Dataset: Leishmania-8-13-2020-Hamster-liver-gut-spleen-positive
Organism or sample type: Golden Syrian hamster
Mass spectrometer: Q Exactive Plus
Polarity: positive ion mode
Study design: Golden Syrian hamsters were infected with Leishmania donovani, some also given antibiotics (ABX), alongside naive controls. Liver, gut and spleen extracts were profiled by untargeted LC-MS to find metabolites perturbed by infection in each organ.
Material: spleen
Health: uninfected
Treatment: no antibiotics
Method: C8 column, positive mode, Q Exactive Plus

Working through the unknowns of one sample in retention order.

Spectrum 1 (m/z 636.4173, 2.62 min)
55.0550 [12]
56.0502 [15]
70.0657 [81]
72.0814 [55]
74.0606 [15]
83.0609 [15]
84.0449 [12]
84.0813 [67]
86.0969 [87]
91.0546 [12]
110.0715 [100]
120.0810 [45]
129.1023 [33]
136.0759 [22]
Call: Fragments with one fitting formula: 120.0810 C8H10N+, 110.0715 C5H8N3+, 86.0969 C5H12N+, 84.0813 C5H10N+, 74.0606 C3H8NO+, 72.0814 C4H10N+, 70.0657 C4H8N+, 56.0502 C3H6N+. Often a marker: 120.0810 (phenylalanine immonium), 110.0715 (histidine immonium), 86.0969 (leucine or isoleucine immonium); isomers are possible.

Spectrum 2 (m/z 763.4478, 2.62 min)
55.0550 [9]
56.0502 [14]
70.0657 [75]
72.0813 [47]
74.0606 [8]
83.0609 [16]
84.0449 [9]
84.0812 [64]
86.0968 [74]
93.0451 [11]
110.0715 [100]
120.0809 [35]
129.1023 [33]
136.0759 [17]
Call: Fragments with one fitting formula: 120.0809 C8H10N+, 110.0715 C5H8N3+, 86.0968 C5H12N+, 84.0812 C5H10N+, 83.0609 C4H7N2+, 72.0813 C4H10N+, 70.0657 C4H8N+, 56.0502 C3H6N+. Often a marker: 120.0809 (phenylalanine immonium), 110.0715 (histidine immonium), 86.0968 (leucine or isoleucine immonium); isomers are possible.

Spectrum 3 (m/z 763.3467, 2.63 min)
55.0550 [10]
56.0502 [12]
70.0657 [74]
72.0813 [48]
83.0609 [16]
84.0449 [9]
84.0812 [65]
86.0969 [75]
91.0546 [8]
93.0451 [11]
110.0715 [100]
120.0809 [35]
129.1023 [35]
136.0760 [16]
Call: Fragments with one fitting formula: 120.0809 C8H10N+, 110.0715 C5H8N3+, 86.0969 C5H12N+, 84.0812 C5H10N+, 83.0609 C4H7N2+, 72.0813 C4H10N+, 70.0657 C4H8N+, 56.0502 C3H6N+. Often a marker: 120.0809 (phenylalanine immonium), 110.0715 (histidine immonium), 86.0969 (leucine or isoleucine immonium); isomers are possible.

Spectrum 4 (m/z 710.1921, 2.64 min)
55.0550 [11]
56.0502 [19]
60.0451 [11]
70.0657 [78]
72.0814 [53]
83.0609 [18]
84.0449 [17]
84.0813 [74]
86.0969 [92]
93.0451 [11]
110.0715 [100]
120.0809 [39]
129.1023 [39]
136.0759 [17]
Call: Fragments with one fitting formula: 120.0809 C8H10N+, 110.0715 C5H8N3+, 86.0969 C5H12N+, 84.0813 C5H10N+, 83.0609 C4H7N2+, 72.0814 C4H10N+, 70.0657 C4H8N+, 56.0502 C3H6N+. Often a marker: 120.0809 (phenylalanine immonium), 110.0715 (histidine immonium), 86.0969 (leucine or isoleucine immonium); isomers are possible.

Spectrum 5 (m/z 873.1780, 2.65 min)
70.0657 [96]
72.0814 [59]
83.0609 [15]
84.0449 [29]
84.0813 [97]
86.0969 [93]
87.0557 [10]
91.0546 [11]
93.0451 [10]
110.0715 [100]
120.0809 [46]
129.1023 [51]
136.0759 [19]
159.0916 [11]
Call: Fragments with one fitting formula: 120.0809 C8H10N+, 110.0715 C5H8N3+, 86.0969 C5H12N+, 84.0813 C5H10N+, 84.0449 C4H6NO+, 83.0609 C4H7N2+, 72.0814 C4H10N+, 70.0657 C4H8N+. Often a marker: 120.0809 (phenylalanine immonium), 110.0715 (histidine immonium), 84.0813 (lysine or pipecolate immonium); isomers are possible.

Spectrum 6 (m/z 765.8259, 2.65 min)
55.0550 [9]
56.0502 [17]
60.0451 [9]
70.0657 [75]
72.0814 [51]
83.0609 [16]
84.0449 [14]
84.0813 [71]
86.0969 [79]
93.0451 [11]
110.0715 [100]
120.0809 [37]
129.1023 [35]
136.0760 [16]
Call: Fragments with one fitting formula: 120.0809 C8H10N+, 110.0715 C5H8N3+, 86.0969 C5H12N+, 84.0813 C5H10N+, 83.0609 C4H7N2+, 72.0814 C4H10N+, 70.0657 C4H8N+, 56.0502 C3H6N+. Often a marker: 120.0809 (phenylalanine immonium), 110.0715 (histidine immonium), 86.0969 (leucine or isoleucine immonium); isomers are possible.

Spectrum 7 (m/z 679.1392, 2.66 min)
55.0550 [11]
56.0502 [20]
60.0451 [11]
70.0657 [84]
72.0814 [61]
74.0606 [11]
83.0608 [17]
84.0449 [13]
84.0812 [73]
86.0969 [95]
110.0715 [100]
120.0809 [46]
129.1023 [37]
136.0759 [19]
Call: Fragments with one fitting formula: 120.0809 C8H10N+, 110.0715 C5H8N3+, 86.0969 C5H12N+, 84.0812 C5H10N+, 83.0608 C4H7N2+, 72.0814 C4H10N+, 70.0657 C4H8N+, 56.0502 C3H6N+. Often a marker: 120.0809 (phenylalanine immonium), 110.0715 (histidine immonium), 84.0812 (lysine or pipecolate immonium); isomers are possible.

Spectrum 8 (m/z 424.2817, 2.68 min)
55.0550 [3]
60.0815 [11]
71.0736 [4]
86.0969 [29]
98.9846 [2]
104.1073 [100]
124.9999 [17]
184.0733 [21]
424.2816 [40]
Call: Tentatively the lipid LPC O-12:1 (C20H42NO6P, [M+H]+). Confidence 0.63.

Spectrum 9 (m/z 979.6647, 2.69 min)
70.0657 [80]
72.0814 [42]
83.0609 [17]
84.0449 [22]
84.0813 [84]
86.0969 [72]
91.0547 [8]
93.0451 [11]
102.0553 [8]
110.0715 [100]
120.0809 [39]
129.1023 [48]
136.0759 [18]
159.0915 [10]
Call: Fragments with one fitting formula: 120.0809 C8H10N+, 110.0715 C5H8N3+, 86.0969 C5H12N+, 84.0813 C5H10N+, 84.0449 C4H6NO+, 83.0609 C4H7N2+, 72.0814 C4H10N+, 70.0657 C4H8N+. Often a marker: 120.0809 (phenylalanine immonium), 110.0715 (histidine immonium), 84.0813 (lysine or pipecolate immonium); isomers are possible.

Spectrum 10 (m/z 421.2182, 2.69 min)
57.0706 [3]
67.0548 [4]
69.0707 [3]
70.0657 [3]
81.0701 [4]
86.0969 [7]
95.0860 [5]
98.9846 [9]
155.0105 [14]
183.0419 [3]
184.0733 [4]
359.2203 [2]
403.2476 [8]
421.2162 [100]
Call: Fragments with one fitting formula: 95.0860 C7H11+, 86.0969 C5H12N+, 81.0701 C6H9+, 70.0657 C4H8N+, 69.0707 C5H9+, 67.0548 C5H7+, 57.0706 C4H9+. Often a marker: 70.0657 (proline immonium); isomers are possible.

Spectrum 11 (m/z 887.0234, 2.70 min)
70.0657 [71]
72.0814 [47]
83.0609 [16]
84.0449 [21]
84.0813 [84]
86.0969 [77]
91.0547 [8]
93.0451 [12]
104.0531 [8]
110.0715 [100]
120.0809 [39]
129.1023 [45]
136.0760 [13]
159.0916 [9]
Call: Fragments with one fitting formula: 120.0809 C8H10N+, 110.0715 C5H8N3+, 86.0969 C5H12N+, 84.0813 C5H10N+, 84.0449 C4H6NO+, 83.0609 C4H7N2+, 72.0814 C4H10N+, 70.0657 C4H8N+. Often a marker: 120.0809 (phenylalanine immonium), 110.0715 (histidine immonium), 84.0813 (lysine or pipecolate immonium); isomers are possible.

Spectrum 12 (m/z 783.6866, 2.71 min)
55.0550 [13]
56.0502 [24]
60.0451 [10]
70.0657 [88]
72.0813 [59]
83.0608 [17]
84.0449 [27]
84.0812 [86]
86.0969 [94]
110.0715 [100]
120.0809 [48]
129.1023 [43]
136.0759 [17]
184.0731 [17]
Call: Fragments with one fitting formula: 120.0809 C8H10N+, 110.0715 C5H8N3+, 86.0969 C5H12N+, 84.0812 C5H10N+, 84.0449 C4H6NO+, 72.0813 C4H10N+, 70.0657 C4H8N+, 56.0502 C3H6N+. Often a marker: 120.0809 (phenylalanine immonium), 110.0715 (histidine immonium), 84.0812 (lysine or pipecolate immonium); isomers are possible.

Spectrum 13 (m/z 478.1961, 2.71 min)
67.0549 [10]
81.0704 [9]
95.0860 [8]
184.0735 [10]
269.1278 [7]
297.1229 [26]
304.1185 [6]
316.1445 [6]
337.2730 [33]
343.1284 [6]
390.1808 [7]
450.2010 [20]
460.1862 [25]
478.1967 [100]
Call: Neutral losses: H2O to 460.1862, C6H10O5 to 316.1445. Ion formula C26H28N3O6+; adduct and structure open. A better scan would help confirm this. Confidence 0.95.

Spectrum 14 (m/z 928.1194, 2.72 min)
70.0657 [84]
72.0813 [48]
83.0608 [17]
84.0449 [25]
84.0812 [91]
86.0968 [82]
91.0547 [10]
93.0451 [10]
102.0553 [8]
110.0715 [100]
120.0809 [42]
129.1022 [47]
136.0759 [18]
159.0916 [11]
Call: Fragments with one fitting formula: 120.0809 C8H10N+, 110.0715 C5H8N3+, 86.0968 C5H12N+, 84.0812 C5H10N+, 84.0449 C4H6NO+, 83.0608 C4H7N2+, 72.0813 C4H10N+, 70.0657 C4H8N+. Often a marker: 120.0809 (phenylalanine immonium), 110.0715 (histidine immonium), 84.0812 (lysine or pipecolate immonium); isomers are possible.

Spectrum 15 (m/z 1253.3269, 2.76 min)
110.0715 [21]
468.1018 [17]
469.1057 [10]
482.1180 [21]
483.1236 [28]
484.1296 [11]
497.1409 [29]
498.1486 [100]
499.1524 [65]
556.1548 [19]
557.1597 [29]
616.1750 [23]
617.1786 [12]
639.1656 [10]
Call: Fragments with one fitting formula: 110.0715 C5H8N3+. Often a marker: 110.0715 (histidine immonium); isomers are possible.

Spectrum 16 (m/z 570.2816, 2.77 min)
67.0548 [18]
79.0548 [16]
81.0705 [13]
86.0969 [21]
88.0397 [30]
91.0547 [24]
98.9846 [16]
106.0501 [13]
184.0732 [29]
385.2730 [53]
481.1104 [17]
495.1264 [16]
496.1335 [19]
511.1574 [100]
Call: Ion formula C28H45NO9P+; adduct and structure open. Class: Glycerophospholipids. Confidence 1.00.

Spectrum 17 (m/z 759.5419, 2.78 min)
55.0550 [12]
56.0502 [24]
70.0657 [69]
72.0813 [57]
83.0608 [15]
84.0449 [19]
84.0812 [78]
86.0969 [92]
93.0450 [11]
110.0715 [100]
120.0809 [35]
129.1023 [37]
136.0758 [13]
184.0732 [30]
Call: Fragments with one fitting formula: 120.0809 C8H10N+, 110.0715 C5H8N3+, 86.0969 C5H12N+, 84.0812 C5H10N+, 84.0449 C4H6NO+, 72.0813 C4H10N+, 70.0657 C4H8N+, 56.0502 C3H6N+. Often a marker: 120.0809 (phenylalanine immonium), 110.0715 (histidine immonium), 84.0812 (lysine or pipecolate immonium); isomers are possible.

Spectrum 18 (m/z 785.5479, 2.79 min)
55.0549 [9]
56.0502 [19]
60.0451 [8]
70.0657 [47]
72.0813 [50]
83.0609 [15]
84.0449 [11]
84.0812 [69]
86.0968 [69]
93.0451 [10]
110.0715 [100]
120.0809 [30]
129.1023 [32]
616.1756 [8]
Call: Fragments with one fitting formula: 120.0809 C8H10N+, 110.0715 C5H8N3+, 86.0968 C5H12N+, 84.0812 C5H10N+, 83.0609 C4H7N2+, 72.0813 C4H10N+, 70.0657 C4H8N+, 56.0502 C3H6N+. Often a marker: 120.0809 (phenylalanine immonium), 110.0715 (histidine immonium), 84.0812 (lysine or pipecolate immonium); isomers are possible.

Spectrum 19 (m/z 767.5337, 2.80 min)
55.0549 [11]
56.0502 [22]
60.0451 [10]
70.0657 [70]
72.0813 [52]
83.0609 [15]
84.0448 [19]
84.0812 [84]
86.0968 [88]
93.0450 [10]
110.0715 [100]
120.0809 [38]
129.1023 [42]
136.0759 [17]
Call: Fragments with one fitting formula: 120.0809 C8H10N+, 110.0715 C5H8N3+, 86.0968 C5H12N+, 84.0812 C5H10N+, 84.0448 C4H6NO+, 72.0813 C4H10N+, 70.0657 C4H8N+, 56.0502 C3H6N+. Often a marker: 120.0809 (phenylalanine immonium), 110.0715 (histidine immonium), 84.0812 (lysine or pipecolate immonium); isomers are possible.

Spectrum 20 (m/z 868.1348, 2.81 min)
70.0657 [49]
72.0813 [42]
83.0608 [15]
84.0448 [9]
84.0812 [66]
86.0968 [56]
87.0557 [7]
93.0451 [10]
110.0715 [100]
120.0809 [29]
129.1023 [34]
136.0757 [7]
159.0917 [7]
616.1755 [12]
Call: Fragments with one fitting formula: 120.0809 C8H10N+, 110.0715 C5H8N3+, 93.0451 C5H5N2+, 86.0968 C5H12N+, 84.0812 C5H10N+, 83.0608 C4H7N2+, 72.0813 C4H10N+, 70.0657 C4H8N+. Often a marker: 120.0809 (phenylalanine immonium), 110.0715 (histidine immonium), 86.0968 (leucine or isoleucine immonium); isomers are possible.

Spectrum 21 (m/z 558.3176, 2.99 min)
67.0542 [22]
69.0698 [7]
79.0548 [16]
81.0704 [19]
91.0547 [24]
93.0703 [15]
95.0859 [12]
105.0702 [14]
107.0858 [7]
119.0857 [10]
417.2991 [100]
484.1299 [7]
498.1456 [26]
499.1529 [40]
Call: Neutral losses: C2H8NO4P to 417.2991. Best ion formula, uncertain: C28H49NO8P+. Class: Glycerophospholipids. Confidence 0.86.

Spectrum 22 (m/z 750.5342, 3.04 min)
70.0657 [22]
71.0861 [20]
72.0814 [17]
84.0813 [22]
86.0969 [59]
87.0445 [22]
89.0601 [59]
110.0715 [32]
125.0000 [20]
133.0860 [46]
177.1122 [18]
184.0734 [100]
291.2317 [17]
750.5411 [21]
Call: Fragments with one fitting formula: 110.0715 C5H8N3+, 89.0601 C4H9O2+, 87.0445 C4H7O2+, 86.0969 C5H12N+, 84.0813 C5H10N+, 72.0814 C4H10N+, 71.0861 C5H11+, 70.0657 C4H8N+. Often a marker: 110.0715 (histidine immonium), 89.0601 (polyethylene glycol unit), 84.0813 (lysine or pipecolate immonium); isomers are possible.

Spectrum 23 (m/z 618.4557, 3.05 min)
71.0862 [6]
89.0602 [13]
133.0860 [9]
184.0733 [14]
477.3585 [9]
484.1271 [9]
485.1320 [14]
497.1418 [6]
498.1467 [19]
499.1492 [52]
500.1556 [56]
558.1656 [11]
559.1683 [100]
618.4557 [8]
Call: Ion formula C33H64NO9+; adduct and structure open. A better scan would help confirm this. Some main peaks are unassigned, so the spectrum may be mixed.

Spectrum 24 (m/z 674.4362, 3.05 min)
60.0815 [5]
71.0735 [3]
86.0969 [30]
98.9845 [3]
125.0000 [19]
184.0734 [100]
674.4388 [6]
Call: Best ion formula, uncertain: C35H65NO9P+. Class: Glycerophospholipids. Confidence 0.90.

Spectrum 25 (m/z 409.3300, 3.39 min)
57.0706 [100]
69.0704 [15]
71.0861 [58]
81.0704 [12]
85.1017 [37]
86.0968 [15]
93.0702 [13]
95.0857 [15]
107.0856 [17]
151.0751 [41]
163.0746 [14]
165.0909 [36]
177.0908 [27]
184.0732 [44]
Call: Fragments with one fitting formula: 107.0856 C8H11+, 95.0857 C7H11+, 93.0702 C7H9+, 86.0968 C5H12N+, 85.1017 C6H13+, 71.0861 C5H11+, 69.0704 C5H9+, 57.0706 C4H9+.

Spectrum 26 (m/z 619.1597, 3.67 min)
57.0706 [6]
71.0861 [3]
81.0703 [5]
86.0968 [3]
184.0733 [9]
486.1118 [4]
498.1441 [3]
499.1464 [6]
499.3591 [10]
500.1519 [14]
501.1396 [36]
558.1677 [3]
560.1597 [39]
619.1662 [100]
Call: Fragments with one fitting formula: 86.0968 C5H12N+, 81.0703 C6H9+, 71.0861 C5H11+, 57.0706 C4H9+.

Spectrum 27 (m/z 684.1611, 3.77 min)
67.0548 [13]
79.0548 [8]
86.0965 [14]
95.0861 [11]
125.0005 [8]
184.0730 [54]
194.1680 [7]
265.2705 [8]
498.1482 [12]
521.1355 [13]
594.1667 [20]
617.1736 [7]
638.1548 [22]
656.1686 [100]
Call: Neutral losses: CO to 656.1686. Fragments with one fitting formula: 95.0861 C7H11+, 86.0965 C5H12N+, 79.0548 C6H7+, 67.0548 C5H7+.

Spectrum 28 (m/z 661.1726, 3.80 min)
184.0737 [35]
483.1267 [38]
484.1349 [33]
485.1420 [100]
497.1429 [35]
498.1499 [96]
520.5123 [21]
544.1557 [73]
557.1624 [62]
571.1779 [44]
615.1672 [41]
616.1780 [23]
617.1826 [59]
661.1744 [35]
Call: Neutral losses: C6H8O6 to 485.1420.

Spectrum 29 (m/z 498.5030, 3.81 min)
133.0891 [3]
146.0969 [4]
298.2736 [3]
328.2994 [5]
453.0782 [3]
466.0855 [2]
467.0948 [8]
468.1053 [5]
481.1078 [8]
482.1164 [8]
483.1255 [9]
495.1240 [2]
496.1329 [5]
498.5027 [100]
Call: Fragments with one fitting formula: 146.0969 C10H12N+.
